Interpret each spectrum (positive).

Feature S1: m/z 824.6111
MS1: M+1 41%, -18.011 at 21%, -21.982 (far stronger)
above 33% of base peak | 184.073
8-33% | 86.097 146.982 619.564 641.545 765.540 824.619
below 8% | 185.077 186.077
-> Tentative composition C45H88NNaO8P+. Likely class: Glycerophospholipids. Retention 12.2 min. Collision energy 25.
Peaks: m/z 86.097 C5H12N+ | m/z 146.982 C2H5NaO4P+ | m/z 619.564 C38H76NaO4+ | m/z 765.540 C42H79NaO8P+ | m/z 824.619 C45H88NNaO8P+ (precursor)

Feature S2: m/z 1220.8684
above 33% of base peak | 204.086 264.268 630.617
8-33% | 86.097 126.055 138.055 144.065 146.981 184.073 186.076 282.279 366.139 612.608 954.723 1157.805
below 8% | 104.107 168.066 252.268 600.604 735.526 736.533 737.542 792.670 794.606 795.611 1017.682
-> Tentatively CCCCCCCCC=CCCCCCCCCCCCCCCCC(=O)NC(COC1OC(CO)C(OC2OC(CO)C(O)C(OC3OC(CO)C(O)C(O)C3NC(C)=O)C2O)C(O)C1O)C(O)C=CCCCCCCCCCCCCC or a related isomer (C64H118N2O18, [M+NH4]+). Retention 12.3 min. Collision energy 25.
Peaks: m/z 86.097 C5H12N+ | m/z 126.055 C6H8NO2+ | m/z 138.055 C7H8NO2+ | m/z 144.065 C6H10NO3+ | m/z 168.066 C8H10NO3+ | m/z 184.073 C9H12O4+• | m/z 186.076 C8H12NO4+ | m/z 204.086 C8H14NO5+ | m/z 252.268 C17H34N+ | m/z 264.268 C18H34N+ | m/z 282.279 C18H36NO+ | m/z 366.139 C14H24NO10+ | m/z 735.526 C39H75O12+ | m/z 1157.805 C62H113N2O17+

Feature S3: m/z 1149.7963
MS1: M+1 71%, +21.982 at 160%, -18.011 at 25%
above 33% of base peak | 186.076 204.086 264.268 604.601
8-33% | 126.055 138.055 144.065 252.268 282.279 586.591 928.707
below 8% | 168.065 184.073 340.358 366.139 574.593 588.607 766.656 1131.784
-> Tentatively CCCCCCCCCCCCCC=CC(O)C(COC1OC(CO)C(OC2OC(CO)C(O)C(OC3OC(CO)C(O)C(O)C3NC(C)=O)C2O)C(O)C1O)NC(=O)CCCCCCCCCCCCCCCCCCCCC or a related isomer (C60H112N2O18, [M+H]+). Likely class: Sphingolipids. Retention 12.3 min. Collision energy 25.
Peaks: m/z 126.055 C6H8NO2+ | m/z 138.055 C7H8NO2+ | m/z 144.065 C6H10NO3+ | m/z 168.065 C8H10NO3+ | m/z 186.076 C8H12NO4+ | m/z 204.086 C8H14NO5+ | m/z 252.268 C17H34N+ | m/z 264.268 C18H34N+ | m/z 282.279 C18H36NO+ | m/z 366.139 C14H24NO10+ | m/z 766.656 C46H88NO7+ | m/z 928.707 C52H98NO12+
Ranked candidates for C60H112N2O18 [M+H]+: 0.15 GA2 d18:1/22:0, CCCCCCCCCCCCCC=CC(O)C(COC1OC(CO)C(OC2OC(CO)C(OC3OC(CO)C(O)C(O)C3NC(C)=O)C(O)C2O)C(O)C1O)NC(=O)CCCCCCCCCCCCCCCCCCCCC | 0.10 CCCCCCCCCCCCCC=CC(O)C(COC1OC(CO)C(OC2OC(CO)C(O)C(OC3OC(CO)C(O)C(O)C3NC(C)=O)C2O)C(O)C1O)NC(=O)CCCCCCCCCCCCCCCCCCCCC | 0.75 something else

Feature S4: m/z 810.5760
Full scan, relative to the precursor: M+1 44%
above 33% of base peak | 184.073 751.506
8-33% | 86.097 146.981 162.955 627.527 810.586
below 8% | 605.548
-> Probably PC O-36:2, C44H86NO7P, as [M+K]+. Another ion of the same compound would help confirm this. Retention 12.2 min. Collision energy 25.
Peaks: m/z 86.097 C5H12N+ | m/z 162.955 C2H5KO4P+ | m/z 751.506 C41H77KO7P+ | m/z 810.586 C44H86KNO7P+ (precursor)

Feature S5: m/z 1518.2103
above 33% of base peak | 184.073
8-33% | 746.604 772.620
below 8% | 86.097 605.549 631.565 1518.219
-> Tentatively the lipid PC O-34:0 (C42H86NO7P, [2M+Na]+). Another ion of the same compound would help confirm this. Retention 12.2 min. Collision energy 25.

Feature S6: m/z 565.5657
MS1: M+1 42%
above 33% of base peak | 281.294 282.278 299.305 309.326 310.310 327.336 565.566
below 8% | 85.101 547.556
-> [M+H]+ of C36H72N2O2; probably N-[2-(hexadecanoylamino)ethyl]octadecanamide, CCCCCCCCCCCCCCCCCC(=O)NCCNC(=O)CCCCCCCCCCCCCCC or a near isomer. Likely class: Fatty Acyls. Retention 12.3 min. Collision energy 25.
Peaks: m/z 281.294 C18H37N2+ | m/z 282.278 C18H36NO+ | m/z 299.305 C18H39N2O+ | m/z 309.326 C20H41N2+ | m/z 310.310 C20H40NO+ | m/z 327.336 C20H43N2O+ | m/z 547.556 C36H71N2O+ | m/z 565.566 C36H73N2O2+ (precursor)
Ranked candidates for C36H72N2O2 [M+H]+: 0.73 N-[2-(hexadecanoylamino)ethyl]octadecanamide, CCCCCCCCCCCCCCCCCC(=O)NCCNC(=O)CCCCCCCCCCCCCCC | 0.27 something else

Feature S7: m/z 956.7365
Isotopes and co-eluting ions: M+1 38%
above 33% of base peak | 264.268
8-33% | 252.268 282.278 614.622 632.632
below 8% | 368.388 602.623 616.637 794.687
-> Tentatively the lipid Hex2Cer 42:1;O2 (C54H103NO13, [M+H-H2O]+). Retention 12.2 min. Collision energy 25.
Peaks: m/z 252.268 C17H34N+ | m/z 264.268 C18H34N+ | m/z 282.278 C18H36NO+ | m/z 614.622 C42H80NO+ | m/z 616.637 C42H82NO+ | m/z 632.632 C42H82NO2+

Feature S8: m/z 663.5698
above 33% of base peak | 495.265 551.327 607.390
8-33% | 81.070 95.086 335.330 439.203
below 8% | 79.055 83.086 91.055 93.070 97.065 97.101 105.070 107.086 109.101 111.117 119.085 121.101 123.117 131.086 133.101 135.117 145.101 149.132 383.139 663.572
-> Small ions: 135.117 C10H15+, 121.101 C9H13+, 109.101 C8H13+, 107.086 C8H11+, 97.101 C7H13+, 97.065 C6H9O+, 95.086 C7H11+, 93.070 C7H9+, 83.086 C6H11+, 81.070 C6H9+, 79.055 C6H7+. The spectrum may be mixed. Retention 12.3 min. Collision energy 25.

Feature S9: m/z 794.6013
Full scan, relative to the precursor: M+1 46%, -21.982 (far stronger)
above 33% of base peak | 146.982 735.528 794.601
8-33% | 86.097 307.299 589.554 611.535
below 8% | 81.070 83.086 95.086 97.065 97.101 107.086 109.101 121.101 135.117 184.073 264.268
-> Tentatively the lipid PC O-36:2 (C44H86NO7P, [M+Na]+). Retention 12.3 min. Collision energy 25.
Peaks: m/z 81.070 C6H9+ | m/z 86.097 C5H12N+ | m/z 95.086 C7H11+ | m/z 121.101 C9H13+ | m/z 146.982 C2H5NaO4P+ | m/z 307.299 C21H39O+ | m/z 735.528 C41H77NaO7P+ | m/z 794.601 C44H86NNaO7P+ (precursor)

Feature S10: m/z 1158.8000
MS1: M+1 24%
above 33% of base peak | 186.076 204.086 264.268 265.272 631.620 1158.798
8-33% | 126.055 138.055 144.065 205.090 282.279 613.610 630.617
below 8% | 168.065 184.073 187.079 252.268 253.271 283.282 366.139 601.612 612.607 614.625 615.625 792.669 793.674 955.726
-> Small ions: 168.065 C8H10NO3+, 144.065 C6H10NO3+, 138.055 C7H8NO2+, 126.055 C6H8NO2+. Retention 12.3 min. Collision energy 25.

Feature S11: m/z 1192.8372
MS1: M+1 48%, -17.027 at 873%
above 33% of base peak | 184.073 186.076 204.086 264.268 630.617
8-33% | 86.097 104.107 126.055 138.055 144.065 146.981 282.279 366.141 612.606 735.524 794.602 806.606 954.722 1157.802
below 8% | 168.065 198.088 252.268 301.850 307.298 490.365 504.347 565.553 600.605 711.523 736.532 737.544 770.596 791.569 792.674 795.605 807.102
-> Precursor loses H2O + NH3 to 1157.802. Small ions: 144.065 C6H10NO3+, 138.055 C7H8NO2+, 126.055 C6H8NO2+, 104.107 C5H14NO+, 86.097 C5H12N+. Retention 12.3 min. Collision energy 25.

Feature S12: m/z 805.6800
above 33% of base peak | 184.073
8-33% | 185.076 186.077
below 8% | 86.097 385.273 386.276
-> Tentative composition C45H94N2O7P+. The spectrum may be mixed. Retention 12.2 min. Collision energy 25.
Peaks: m/z 86.097 C5H12N+ | m/z 184.073 C5H15NO4P+

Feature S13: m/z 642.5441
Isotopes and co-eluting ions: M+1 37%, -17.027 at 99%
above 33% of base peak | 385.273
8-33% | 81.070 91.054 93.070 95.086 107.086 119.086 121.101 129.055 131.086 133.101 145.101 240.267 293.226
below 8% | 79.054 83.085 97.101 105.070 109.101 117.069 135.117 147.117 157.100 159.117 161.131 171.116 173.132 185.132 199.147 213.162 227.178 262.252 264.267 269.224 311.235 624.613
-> Tentative composition C41H72NO4+. Retention 12.2 min. Collision energy 25.
Peaks: m/z 79.054 C6H7+ | m/z 81.070 C6H9+ | m/z 83.085 C6H11+ | m/z 91.054 C7H7+ | m/z 93.070 C7H9+ | m/z 95.086 C7H11+ | m/z 97.101 C7H13+ | m/z 105.070 C8H9+ | m/z 107.086 C8H11+ | m/z 109.101 C8H13+ | m/z 117.069 C9H9+ | m/z 119.086 C9H11+ | m/z 121.101 C9H13+ | m/z 129.055 C6H9O3+ | m/z 131.086 C10H11+ | m/z 133.101 C10H13+ | m/z 135.117 C10H15+ | m/z 145.101 C11H13+ | m/z 147.117 C11H15+ | m/z 159.117 C12H15+ | m/z 171.116 C13H15+ | m/z 173.132 C13H17+ | m/z 185.132 C14H17+ | m/z 262.252 C18H32N+ | m/z 293.226 C22H29+ | m/z 385.273 C25H37O3+

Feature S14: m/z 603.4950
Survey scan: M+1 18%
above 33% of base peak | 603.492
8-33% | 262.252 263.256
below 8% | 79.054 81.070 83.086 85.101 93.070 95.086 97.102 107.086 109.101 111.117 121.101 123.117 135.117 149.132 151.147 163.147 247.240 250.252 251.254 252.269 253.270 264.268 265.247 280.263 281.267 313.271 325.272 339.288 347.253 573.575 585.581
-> Small ions: 135.117 C10H15+, 123.117 C9H15+, 121.101 C9H13+, 111.117 C8H15+, 109.101 C8H13+, 107.086 C8H11+, 97.102 C7H13+, 95.086 C7H11+, 93.070 C7H9+, 85.101 C6H13+, 83.086 C6H11+, 81.070 C6H9+. Retention 12.2 min. Collision energy 25.

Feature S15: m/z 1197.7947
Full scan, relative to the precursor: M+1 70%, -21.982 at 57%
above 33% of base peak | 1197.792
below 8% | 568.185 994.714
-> Tentatively CCCCCCCCC=CCCCCCCCCCCCCCC(=O)NC(COC1OC(CO)C(OC2OC(CO)C(O)C(OC3OC(CO)C(O)C(O)C3NC(C)=O)C2O)C(O)C1O)C(O)C=CCCCCCCCCCCCCC or a related isomer (C62H114N2O18, [M+Na]+). Retention 12.2 min. Collision energy 25.

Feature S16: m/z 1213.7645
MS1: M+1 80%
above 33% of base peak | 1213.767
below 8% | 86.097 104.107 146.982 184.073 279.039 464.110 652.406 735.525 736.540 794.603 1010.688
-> Precursor loses C8H13NO5 to 1010.688. Small ions: 104.107 C5H14NO+, 86.097 C5H12N+. Retention 12.3 min. Collision energy 25.

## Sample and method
Organism: Homo sapiens
Instrument: ABI Sciex 6600 TripleTOF
Study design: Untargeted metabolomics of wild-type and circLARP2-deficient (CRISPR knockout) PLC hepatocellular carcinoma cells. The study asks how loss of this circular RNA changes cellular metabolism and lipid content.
Run details: material: Cultured cells; strain: PLC/PRF/5 (PLC) hepatocellular carcinoma cell line; genotype: wild type; chromatography: HILIC; ACQUITY UPLC BEH Amide (100 x 2.1mm,1.7um)
Study: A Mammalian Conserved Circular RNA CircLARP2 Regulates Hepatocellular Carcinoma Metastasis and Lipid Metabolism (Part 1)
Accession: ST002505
